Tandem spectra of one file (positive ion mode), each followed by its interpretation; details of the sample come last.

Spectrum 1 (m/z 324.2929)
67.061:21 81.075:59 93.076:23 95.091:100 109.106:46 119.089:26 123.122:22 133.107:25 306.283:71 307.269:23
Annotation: Ion formula C20H38NO2+; adduct and structure open. A better scan would help confirm this. Much of the strong signal is not assigned to this ion. Observed at 7.3 min.

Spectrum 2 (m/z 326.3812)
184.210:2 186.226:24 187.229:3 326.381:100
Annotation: Ion formula C22H48N+; adduct and structure open. A better scan would help confirm this. Observed at 7.4 min.

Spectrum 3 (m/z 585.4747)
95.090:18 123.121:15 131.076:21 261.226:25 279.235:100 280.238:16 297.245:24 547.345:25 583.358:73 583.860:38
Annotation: Ion formula probably C34H65O7+. A better scan would help confirm this. Much of the strong signal is not assigned to this ion. Observed at 7.5 min.

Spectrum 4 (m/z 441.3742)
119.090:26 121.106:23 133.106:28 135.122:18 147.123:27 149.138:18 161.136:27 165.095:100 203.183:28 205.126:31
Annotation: Ion formula probably C30H49O2+. Much of the strong signal is not assigned to this ion. Observed at 7.6 min.

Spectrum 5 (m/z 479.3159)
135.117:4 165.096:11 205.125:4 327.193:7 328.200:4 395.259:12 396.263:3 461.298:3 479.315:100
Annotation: Ion formula probably C29H44NaO4+. A better scan would help confirm this. Confidence 0.70. Observed at 7.7 min.
Chance of each structure for C29H44O4 [M+Na]+: Callystatin A, CCC(C=CC1CC=CC(=O)O1)=CC(C)CC=CC(C)=CC(C)C(=O)C(C)C(O)C(C)CC (0.26) | COc1cc(C)c(OC)c(CC=C(C)CCC=C(C)CCCC(C)C(=O)CC2OC2(C)C)c1 (0.04) | none of these (0.70)
Fragment ions: 479.315 = precursor | 327.193 = C19H28NaO3+ loss of C10H16O | 205.125 = C13H17O2+

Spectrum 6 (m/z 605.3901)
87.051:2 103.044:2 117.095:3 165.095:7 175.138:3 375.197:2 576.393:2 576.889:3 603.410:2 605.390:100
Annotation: No confident match or formula. Observed at 7.8 min.

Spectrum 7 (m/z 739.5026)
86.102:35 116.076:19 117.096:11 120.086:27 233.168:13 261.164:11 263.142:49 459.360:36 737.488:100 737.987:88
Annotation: Ion formula probably C42H67N4O7+. A better scan would help confirm this. Observed at 7.9 min.

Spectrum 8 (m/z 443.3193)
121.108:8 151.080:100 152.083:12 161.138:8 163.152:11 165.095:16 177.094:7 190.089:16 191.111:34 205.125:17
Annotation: Ion formula probably C28H43O4+. A better scan would help confirm this. Much of the strong signal is not assigned to this ion. Observed at 7.9 min.

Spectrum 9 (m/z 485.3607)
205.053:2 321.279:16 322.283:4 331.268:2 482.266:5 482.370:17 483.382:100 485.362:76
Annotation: Ion formula C29H50NaO4+; adduct and structure open. This ion alone may not settle the call. Observed at 8.1 min.

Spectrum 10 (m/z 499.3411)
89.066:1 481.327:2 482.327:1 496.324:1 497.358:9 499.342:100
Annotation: Ion formula probably C29H48NaO5+. A better scan would help confirm this. Observed at 8.1 min.

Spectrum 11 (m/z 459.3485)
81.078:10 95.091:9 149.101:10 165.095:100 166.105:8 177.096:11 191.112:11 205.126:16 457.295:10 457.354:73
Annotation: Ion formula C29H47O4+; adduct and structure open. A better scan would help confirm this. Much of the strong signal is not assigned to this ion. Observed at 8.1 min.

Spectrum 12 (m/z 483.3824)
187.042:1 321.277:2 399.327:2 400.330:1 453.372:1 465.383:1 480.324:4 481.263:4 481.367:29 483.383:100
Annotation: Ion formula probably C30H52NaO3+. A better scan would help confirm this. Observed at 8.2 min.

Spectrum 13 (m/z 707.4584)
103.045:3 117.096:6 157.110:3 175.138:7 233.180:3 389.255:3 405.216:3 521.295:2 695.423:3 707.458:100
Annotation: Ion formula probably C34H68NaO13+. A better scan would help confirm this. Observed at 8.2 min.

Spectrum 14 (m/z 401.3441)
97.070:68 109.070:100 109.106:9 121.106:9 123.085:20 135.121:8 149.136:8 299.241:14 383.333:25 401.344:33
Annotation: C27H45O2+; most likely C27H44O2 as [M+H]+. No structure assigned. Much of the strong signal is not assigned to this ion. Observed at 8.2 min.

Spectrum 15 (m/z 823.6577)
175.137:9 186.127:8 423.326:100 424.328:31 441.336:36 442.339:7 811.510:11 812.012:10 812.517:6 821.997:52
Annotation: Ion formula probably C54H88NaO4+. Confidence 0.80. Observed at 8.3 min.

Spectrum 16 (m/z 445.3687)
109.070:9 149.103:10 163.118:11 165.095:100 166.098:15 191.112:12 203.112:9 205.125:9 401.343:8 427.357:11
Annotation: Ion formula C29H49O3+; adduct and structure open. A better scan would help confirm this. Much of the strong signal is not assigned to this ion. Observed at 8.3 min.

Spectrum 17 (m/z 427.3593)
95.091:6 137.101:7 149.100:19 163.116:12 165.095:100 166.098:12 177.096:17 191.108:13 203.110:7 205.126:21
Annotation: Ion formula C29H47O2+; adduct and structure open. A better scan would help confirm this. Much of the strong signal is not assigned to this ion. Observed at 8.3 min.

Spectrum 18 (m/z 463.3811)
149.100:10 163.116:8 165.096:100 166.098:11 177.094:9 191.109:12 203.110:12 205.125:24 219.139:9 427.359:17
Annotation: Ion formula probably C29H51O4+. This ion alone may not settle the call. Much of the strong signal is not assigned to this ion. Observed at 8.3 min.

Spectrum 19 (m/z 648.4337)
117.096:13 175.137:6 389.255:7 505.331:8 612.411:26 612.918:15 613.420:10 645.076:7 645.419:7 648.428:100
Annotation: Neutral losses: 2 H2O to 612.411. Observed at 8.6 min.

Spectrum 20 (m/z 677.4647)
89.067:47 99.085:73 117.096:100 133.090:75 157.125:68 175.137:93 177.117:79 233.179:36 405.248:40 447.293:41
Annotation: Low-mass fragments fit 157.125 C9H17O2+. Observed at 9.1 min.

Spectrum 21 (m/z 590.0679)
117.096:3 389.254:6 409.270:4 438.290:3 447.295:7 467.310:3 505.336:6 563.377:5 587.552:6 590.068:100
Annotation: Likely inorganic or metal-containing ion. A better scan would help confirm this. Confidence 0.78. Observed at 10.1 min.

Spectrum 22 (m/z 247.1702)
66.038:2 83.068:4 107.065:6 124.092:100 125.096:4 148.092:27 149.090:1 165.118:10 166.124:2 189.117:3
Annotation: Ion formula probably C12H19N6+. A better scan would help confirm this. Much of the strong signal is not assigned to this ion. Observed at 12.2 min.

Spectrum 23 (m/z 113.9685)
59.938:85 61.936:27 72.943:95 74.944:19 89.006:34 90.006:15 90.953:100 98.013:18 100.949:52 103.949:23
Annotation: Likely inorganic or metal-containing ion. Confidence 0.80. Observed at 12.4 min.

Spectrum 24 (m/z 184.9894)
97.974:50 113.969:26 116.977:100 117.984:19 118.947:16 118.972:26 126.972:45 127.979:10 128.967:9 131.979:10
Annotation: Likely inorganic or metal-containing ion. Confidence 0.80. Observed at 12.4 min.

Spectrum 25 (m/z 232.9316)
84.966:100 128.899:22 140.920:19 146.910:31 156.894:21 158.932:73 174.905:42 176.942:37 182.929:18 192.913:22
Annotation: Likely inorganic or metal-containing ion. Confidence 0.80. Observed at 12.5 min.

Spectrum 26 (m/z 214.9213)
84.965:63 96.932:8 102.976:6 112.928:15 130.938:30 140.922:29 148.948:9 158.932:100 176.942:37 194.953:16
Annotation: Likely inorganic or metal-containing ion. Confidence 0.80. Observed at 12.5 min.

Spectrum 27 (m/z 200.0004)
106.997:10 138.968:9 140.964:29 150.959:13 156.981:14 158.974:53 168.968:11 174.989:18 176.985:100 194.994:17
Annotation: Likely inorganic or metal-containing ion. Confidence 0.80. Observed at 12.5 min.

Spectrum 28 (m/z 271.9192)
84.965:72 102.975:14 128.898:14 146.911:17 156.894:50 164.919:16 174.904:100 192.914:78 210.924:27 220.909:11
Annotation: Likely inorganic or metal-containing ion. Confidence 0.80. Observed at 12.5 min.

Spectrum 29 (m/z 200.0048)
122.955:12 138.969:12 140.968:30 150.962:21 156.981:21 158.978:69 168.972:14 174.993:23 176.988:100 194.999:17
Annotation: Likely inorganic or metal-containing ion. Confidence 0.80. Observed at 12.5 min.

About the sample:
Source: Mus musculus
Acquired on: impact
Study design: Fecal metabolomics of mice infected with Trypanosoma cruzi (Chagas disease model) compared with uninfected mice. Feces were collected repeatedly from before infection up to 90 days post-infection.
Treatment: uninfected control
Infection phase: post
Time: day 90 post-infection
Health: healthy
Method: LC-MS C18 positive ESI, maXis Impact
Extract: 50% methanol
Latitude and longitude as deposited: 32.84 N, 117.26 W
Material: feces
